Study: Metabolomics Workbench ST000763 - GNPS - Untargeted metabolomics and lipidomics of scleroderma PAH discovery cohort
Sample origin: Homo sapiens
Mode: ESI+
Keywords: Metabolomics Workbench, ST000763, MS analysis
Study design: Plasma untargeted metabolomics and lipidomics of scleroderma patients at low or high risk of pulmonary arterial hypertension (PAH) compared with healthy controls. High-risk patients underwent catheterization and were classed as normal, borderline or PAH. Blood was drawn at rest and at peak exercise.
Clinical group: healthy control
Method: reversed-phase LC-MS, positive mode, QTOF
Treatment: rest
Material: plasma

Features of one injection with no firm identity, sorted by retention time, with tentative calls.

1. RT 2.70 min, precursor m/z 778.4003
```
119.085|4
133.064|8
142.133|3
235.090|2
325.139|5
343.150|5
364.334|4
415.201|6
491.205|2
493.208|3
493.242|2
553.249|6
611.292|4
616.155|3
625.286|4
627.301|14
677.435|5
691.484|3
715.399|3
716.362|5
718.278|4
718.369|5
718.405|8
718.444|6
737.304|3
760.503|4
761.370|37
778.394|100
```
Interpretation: Small ions: 142.133 C7H16N3+. No formula scored well. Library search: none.

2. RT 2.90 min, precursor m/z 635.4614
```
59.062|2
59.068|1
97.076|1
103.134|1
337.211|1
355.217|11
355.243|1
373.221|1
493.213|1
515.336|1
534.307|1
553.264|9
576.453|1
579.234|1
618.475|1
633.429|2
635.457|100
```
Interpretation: Small ions: 97.076 C5H9N2+, 59.062 C2H7N2+. No formula scored well. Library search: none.

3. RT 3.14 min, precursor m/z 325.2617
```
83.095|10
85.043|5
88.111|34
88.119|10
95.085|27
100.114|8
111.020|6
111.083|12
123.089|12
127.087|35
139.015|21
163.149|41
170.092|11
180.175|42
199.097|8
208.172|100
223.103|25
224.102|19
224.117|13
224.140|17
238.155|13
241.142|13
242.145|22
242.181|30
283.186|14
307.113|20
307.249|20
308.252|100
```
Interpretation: Small ions: 163.149 C12H19+, 95.085 C7H11+, 88.111 C5H14N+. No formula scored well. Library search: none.

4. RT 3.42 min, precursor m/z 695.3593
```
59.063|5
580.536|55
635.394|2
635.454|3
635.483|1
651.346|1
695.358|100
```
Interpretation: Best ion formula, uncertain: C35H57N2O8P2+. This ion alone may not settle the call.

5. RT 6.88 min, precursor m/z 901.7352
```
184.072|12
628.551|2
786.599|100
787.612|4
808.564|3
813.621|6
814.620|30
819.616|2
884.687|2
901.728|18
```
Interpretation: Best ion formula, uncertain: C51H102N2O8P+.
Peak assignments: 184.072 C9H12O4+•; 786.599 C44H85NO8P+; 901.728 C51H102N2O8P+ precursor

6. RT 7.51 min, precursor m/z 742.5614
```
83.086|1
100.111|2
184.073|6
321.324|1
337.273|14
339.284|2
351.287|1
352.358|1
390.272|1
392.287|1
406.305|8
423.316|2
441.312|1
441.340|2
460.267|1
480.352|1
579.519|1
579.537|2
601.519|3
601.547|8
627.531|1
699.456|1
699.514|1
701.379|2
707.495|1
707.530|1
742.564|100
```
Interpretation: Losses from the precursor: C2H8NO4P to 601.547. Small ions: 100.111 C6H14N+, 83.086 C6H11+. No formula scored well. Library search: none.

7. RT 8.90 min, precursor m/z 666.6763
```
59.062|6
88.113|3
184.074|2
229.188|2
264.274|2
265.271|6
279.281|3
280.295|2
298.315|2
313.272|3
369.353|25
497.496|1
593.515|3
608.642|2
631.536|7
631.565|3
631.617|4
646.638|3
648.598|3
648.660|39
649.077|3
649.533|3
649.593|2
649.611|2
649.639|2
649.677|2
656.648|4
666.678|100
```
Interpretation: Best ion formula, uncertain: C43H88NO3+.

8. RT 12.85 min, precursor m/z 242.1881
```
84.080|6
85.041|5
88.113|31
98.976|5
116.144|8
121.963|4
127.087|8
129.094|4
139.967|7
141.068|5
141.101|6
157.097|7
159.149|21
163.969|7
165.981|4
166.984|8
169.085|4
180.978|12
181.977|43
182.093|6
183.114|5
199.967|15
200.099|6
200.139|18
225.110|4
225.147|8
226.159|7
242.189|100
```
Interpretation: Small ions: 116.144 C7H18N+, 88.113 C5H14N+, 84.080 C5H10N+. No formula scored well. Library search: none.

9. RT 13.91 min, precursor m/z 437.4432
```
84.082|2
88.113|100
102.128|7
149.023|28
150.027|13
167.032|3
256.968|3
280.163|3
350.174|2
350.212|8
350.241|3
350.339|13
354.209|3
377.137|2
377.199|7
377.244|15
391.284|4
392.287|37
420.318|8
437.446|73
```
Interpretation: Small ions: 102.128 C6H16N+, 88.113 C5H14N+. No formula scored well. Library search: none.

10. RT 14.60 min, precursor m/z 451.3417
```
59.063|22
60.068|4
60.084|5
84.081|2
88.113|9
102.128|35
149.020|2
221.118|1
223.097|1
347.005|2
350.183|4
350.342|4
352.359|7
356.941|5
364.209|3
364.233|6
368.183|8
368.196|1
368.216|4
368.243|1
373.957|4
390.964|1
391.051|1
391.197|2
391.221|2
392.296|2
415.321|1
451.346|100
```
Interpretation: Small ions: 102.128 C6H16N+, 88.113 C5H14N+, 84.081 C5H10N+. No formula scored well. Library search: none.

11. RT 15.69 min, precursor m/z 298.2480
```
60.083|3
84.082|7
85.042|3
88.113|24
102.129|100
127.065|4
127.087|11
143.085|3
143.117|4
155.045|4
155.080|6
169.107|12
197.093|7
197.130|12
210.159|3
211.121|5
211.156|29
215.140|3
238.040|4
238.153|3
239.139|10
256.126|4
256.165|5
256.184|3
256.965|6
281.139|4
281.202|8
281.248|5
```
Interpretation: Small ions: 102.129 C6H16N+, 88.113 C5H14N+, 84.082 C5H10N+. Candidate ion formulas, none certain: C16H32N3O2+ 0.33. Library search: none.

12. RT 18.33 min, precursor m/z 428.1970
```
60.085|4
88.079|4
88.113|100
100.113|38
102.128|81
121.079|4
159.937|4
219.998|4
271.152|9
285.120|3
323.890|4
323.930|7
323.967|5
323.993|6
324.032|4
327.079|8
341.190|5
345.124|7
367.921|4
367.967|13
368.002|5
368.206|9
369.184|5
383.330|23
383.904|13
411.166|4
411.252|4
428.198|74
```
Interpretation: Small ions: 102.128 C6H16N+, 100.113 C6H14N+, 88.113 C5H14N+. Candidate ion formulas, none certain: C26H26N3O3+ 0.12. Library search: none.
